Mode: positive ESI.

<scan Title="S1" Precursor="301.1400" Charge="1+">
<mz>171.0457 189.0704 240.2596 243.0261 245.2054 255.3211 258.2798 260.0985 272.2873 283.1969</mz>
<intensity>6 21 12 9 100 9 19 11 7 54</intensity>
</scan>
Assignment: Ion formula probably C16H22NaO4+. A better scan would help confirm this. Eluted at 28.7 min.

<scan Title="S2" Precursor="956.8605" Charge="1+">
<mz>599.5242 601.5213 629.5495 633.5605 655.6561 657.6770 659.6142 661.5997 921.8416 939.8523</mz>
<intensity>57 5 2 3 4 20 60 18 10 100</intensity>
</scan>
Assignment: Ion formula C61H114NO6+; adduct and structure open. Eluted at 28.7 min.

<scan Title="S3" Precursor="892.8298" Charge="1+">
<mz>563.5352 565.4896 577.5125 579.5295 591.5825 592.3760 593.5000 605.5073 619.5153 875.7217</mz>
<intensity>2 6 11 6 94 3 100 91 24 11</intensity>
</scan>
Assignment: Ion formula probably C56H110NO6+. Eluted at 28.8 min.

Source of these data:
Source: Homo sapiens
This injection: material: plasma; extract: modified Folch chloroform/methanol; method: LC-MS positive mode, Orbitrap Velos, CSH column
Dataset: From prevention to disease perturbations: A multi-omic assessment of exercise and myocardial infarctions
